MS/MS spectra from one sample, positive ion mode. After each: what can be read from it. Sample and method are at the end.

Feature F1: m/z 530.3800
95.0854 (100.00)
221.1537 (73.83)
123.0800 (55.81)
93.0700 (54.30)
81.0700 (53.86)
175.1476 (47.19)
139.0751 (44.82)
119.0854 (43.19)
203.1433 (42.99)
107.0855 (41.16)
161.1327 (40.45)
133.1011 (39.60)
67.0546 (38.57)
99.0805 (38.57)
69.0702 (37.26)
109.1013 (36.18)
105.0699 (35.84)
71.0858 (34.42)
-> By mass alone: 161.1327 C12H17+, 133.1011 C10H13+, 119.0854 C9H11+, 109.1013 C8H13+, 107.0855 C8H11+, 105.0699 C8H9+, 95.0854 C7H11+, 93.0700 C7H9+, 81.0700 C6H9+, 71.0858 C5H11+, 69.0702 C5H9+, 67.0546 C5H7+. Tentative formulas, best first: C27H52N3O7+ (100% of fragment height); C32H52NO5+ (100% of fragment height). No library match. Elutes at 4.9 min.

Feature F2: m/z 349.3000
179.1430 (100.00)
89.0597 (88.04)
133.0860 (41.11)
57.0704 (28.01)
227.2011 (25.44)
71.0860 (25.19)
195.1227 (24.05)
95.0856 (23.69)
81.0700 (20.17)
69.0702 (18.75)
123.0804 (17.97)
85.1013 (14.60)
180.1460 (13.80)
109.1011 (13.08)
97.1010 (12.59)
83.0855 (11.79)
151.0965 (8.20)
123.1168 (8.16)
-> By mass alone: 123.1168 C9H15+, 109.1011 C8H13+, 97.1010 C7H13+, 95.0856 C7H11+, 89.0597 C4H9O2+, 85.1013 C6H13+, 83.0855 C6H11+, 81.0700 C6H9+, 71.0860 C5H11+, 69.0702 C5H9+, 57.0704 C4H9+. Possible markers: 89.0597 (polyethylene glycol unit). Formula: undetermined. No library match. Elutes at 5.4 min.

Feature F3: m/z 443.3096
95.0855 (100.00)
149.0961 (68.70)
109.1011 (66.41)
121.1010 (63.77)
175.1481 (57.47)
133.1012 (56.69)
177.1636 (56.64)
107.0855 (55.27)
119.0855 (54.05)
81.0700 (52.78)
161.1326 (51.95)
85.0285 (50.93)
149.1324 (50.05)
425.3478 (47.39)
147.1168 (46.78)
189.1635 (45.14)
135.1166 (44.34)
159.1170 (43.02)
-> By mass alone: 161.1326 C12H17+, 159.1170 C12H15+, 149.1324 C11H17+, 147.1168 C11H15+, 135.1166 C10H15+, 133.1012 C10H13+, 119.0855 C9H11+, 109.1011 C8H13+, 107.0855 C8H11+, 95.0855 C7H11+, 85.0285 C4H5O2+, 81.0700 C6H9+. Tentative formulas, best first: C23H43N2O6+ (95% of fragment height). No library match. Elutes at 4.9 min.

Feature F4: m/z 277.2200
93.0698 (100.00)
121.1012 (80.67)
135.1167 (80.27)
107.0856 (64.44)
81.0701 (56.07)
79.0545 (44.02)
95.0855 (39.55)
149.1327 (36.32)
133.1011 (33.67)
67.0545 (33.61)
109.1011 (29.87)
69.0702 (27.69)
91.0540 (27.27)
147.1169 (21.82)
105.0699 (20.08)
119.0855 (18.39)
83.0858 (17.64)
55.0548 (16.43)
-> By mass alone: 69.0702 C5H9+, 67.0545 C5H7+, 55.0548 C4H7+. Tentative formulas, best first: C15H33O2S+ (100% of fragment height). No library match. Elutes at 5.0 min.

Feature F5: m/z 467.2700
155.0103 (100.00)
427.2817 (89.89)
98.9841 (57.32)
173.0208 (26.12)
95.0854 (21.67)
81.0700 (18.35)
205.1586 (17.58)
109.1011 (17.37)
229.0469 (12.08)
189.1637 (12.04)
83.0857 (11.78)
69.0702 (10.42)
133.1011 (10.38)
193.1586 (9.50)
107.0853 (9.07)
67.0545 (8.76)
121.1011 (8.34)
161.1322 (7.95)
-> By mass alone: 161.1322 C12H17+, 133.1011 C10H13+, 109.1011 C8H13+, 107.0853 C8H11+, 95.0854 C7H11+, 83.0857 C6H11+, 81.0700 C6H9+, 69.0702 C5H9+, 67.0545 C5H7+. Formula: undetermined. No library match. Elutes at 5.2 min.

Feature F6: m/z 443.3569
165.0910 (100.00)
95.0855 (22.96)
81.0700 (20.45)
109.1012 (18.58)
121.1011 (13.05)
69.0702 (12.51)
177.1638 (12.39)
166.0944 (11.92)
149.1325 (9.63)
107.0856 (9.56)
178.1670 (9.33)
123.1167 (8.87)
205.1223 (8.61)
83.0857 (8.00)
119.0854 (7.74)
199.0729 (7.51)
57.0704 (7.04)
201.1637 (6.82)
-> Tentative formulas, best first: C23H47N4O4+ (96% of fragment height). Top candidate: [M+H]+ of C23H46N4O4. If C23H47N4O4+: peaks explained: 205.1223 C13H17O2+, 201.1637 C15H21+, 177.1638 C13H21+, 165.0910 C10H13O2+, 149.1325 C11H17+, 123.1167 C9H15+, 119.0854 C9H11+, 109.1012 C8H13+, 107.0856 C8H11+, 95.0855 C7H11+, 83.0857 C6H11+, 81.0700 C6H9+, 69.0702 C5H9+, 57.0704 C4H9+. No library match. Elutes at 5.3 min.

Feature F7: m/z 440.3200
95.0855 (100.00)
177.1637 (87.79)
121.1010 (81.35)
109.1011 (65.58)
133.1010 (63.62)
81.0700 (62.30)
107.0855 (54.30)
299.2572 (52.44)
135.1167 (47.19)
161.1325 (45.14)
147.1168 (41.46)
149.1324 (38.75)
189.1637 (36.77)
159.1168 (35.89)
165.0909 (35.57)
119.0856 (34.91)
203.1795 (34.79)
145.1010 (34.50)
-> By mass alone: 161.1325 C12H17+, 159.1168 C12H15+, 149.1324 C11H17+, 147.1168 C11H15+, 145.1010 C11H13+, 135.1167 C10H15+, 133.1010 C10H13+, 119.0856 C9H11+, 109.1011 C8H13+, 107.0855 C8H11+, 95.0855 C7H11+, 81.0700 C6H9+. Tentative formulas, best first: C25H46NO3S+ (100% of fragment height); C21H46NO8+ (100% of fragment height). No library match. Elutes at 4.9 min.

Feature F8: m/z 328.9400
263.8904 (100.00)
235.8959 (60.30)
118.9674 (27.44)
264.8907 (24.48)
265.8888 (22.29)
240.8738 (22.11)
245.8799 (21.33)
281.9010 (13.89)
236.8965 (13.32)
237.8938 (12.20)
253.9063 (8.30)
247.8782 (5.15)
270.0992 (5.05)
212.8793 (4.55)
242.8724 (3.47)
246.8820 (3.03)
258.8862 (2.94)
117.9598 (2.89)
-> Reads as inorganic or metal-containing ion. (p = 0.80). Elutes at 6.9 min.

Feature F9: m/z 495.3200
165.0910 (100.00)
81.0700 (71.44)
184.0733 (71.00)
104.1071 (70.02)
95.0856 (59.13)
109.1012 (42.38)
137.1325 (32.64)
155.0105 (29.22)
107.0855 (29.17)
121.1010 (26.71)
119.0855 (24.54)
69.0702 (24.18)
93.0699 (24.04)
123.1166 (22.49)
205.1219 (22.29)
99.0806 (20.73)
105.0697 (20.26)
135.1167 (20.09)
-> By mass alone: 137.1325 C10H17+, 135.1167 C10H15+, 123.1166 C9H15+, 119.0855 C9H11+, 109.1012 C8H13+, 107.0855 C8H11+, 105.0697 C8H9+, 104.1071 C5H14NO+, 95.0856 C7H11+, 93.0699 C7H9+, 81.0700 C6H9+, 69.0702 C5H9+. Possible markers: 104.1071 (choline). Tentative formulas, best first: C30H43N2O4+ (95% of fragment height). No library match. Elutes at 5.0 min.

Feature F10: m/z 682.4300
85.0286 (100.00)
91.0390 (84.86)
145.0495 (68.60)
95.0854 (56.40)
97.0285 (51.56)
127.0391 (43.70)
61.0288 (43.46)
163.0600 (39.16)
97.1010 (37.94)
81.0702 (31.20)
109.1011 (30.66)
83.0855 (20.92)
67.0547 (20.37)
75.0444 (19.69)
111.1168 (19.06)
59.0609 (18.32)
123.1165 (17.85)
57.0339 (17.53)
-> C33H64NO13+; most likely C33H60O13 as [M+NH4]+. No structure assigned. (p = 0.89). Elutes at 5.3 min.
Peak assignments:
  57.0339 C3H5O+
  61.0288 C2H5O2+
  67.0547 C5H7+
  75.0444 C3H7O2+
  81.0702 C6H9+
  83.0855 C6H11+
  85.0286 C4H5O2+
  91.0390 C3H7O3+
  95.0854 C7H11+
  97.0285 C5H5O2+
  97.1010 C7H13+
  109.1011 C8H13+
  111.1168 C8H15+
  123.1165 C9H15+
  127.0391 C6H7O3+
  145.0495 C6H9O4+
  163.0600 C6H11O5+

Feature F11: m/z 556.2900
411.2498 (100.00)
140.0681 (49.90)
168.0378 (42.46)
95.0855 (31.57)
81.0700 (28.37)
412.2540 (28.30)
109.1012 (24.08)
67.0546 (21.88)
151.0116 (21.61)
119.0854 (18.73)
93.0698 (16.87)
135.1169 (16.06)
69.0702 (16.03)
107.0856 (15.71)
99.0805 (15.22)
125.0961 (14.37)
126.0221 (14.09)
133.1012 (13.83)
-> By mass alone: 135.1169 C10H15+, 133.1012 C10H13+, 119.0854 C9H11+, 109.1012 C8H13+, 107.0856 C8H11+, 95.0855 C7H11+, 93.0698 C7H9+, 81.0700 C6H9+, 69.0702 C5H9+, 67.0546 C5H7+. Formula: undetermined. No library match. Elutes at 4.8 min.

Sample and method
Sample origin: Mus musculus
MS platform: Q Exactive
Preparation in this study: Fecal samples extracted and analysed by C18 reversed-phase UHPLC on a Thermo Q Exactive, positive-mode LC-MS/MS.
Time: before sleep disruption
Material: feces
Latitude and longitude as deposited: 42.06 N, 87.67 W
Medium: regular chow diet
Treatment: control (no sleep disruption)
Method: C18 RP UHPLC, Q Exactive, positive mode
Strain: C57BL/6N
Data set: ONR MouseStudy
Tags: Sleep Disruption
